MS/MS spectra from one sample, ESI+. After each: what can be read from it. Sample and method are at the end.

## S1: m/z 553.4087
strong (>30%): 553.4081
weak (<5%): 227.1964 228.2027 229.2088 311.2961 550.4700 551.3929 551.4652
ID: Ion formula probably C30H58NaO7+. Another ion of the same compound would help confirm this. It comes off at 8.8 min.

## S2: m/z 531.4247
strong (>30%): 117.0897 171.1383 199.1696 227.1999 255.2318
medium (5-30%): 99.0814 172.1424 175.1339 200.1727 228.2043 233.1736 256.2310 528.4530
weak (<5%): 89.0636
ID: Ion formula probably C30H59O7+. Estimated probability 0.59. It comes off at 8.9 min.
Candidates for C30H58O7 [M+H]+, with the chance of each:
CCCCCCCCCCCC(=O)OCCOCCOCCOCCOC(=O)CCCCCCCCC 48%
not listed 52%
Annotated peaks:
117.0897 C6H13O2+
171.1383 C10H19O2+
199.1696 C12H23O2+
227.1999 C14H27O2+
233.1736 C12H25O4+
255.2318 C16H31O2+

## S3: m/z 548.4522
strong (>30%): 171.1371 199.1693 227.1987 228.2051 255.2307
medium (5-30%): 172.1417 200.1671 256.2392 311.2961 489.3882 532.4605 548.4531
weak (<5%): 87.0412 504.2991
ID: Tentatively CCCCCCCCCCCC(=O)OCCOCCOCCOCCOC(=O)CCCCCCCCC or a related isomer (C30H58O7, [M+NH4]+). Likely class: Fatty Acyls. Estimated probability 0.53. It comes off at 8.9 min.
Candidates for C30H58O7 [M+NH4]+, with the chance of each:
CCCCCCCCCCCC(=O)OCCOCCOCCOCCOC(=O)CCCCCCCCC 53%
not listed 47%
Annotated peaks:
171.1371 C10H19O2+
199.1693 C12H23O2+
227.1987 C14H27O2+
255.2307 C16H31O2+
548.4531 precursor

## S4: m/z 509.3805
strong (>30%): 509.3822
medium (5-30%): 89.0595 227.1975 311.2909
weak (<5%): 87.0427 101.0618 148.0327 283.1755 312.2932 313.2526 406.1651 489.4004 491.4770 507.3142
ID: Ion formula probably C30H53O6+. A better scan would help confirm this. It comes off at 8.9 min.

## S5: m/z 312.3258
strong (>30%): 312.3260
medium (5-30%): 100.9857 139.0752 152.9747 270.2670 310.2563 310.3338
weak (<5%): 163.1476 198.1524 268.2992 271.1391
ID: Ion formula probably C20H42NO+. A better scan would help confirm this. It comes off at 8.9 min.

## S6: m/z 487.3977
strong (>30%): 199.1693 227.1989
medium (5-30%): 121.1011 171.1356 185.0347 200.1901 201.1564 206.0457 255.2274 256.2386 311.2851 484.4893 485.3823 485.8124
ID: Ion formula probably C28H55O6+. Estimated probability 0.61. It comes off at 8.9 min.
Annotated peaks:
121.1011 C9H13+
199.1693 C12H23O2+
227.1989 C14H27O2+

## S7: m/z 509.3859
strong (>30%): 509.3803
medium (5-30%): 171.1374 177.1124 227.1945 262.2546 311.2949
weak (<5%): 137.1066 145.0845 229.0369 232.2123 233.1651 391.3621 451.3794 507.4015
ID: Ion formula probably C30H53O6+. A better scan would help confirm this. It comes off at 8.9 min.

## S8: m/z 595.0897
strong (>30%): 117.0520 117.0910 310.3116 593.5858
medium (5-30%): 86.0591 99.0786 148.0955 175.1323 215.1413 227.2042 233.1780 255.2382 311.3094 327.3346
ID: Low-mass fragments fit 148.0955 C6H14NO3+, 117.0910 C6H13O2+, 86.0591 C4H8NO+. No confident formula. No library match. It comes off at 9.0 min.

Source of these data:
Organism or sample type: Homo sapiens
MS platform: maXis
Study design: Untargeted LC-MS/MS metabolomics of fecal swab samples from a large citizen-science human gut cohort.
Material: feces
Extract: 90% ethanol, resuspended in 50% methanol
Data set: AmericanGut3K dataset
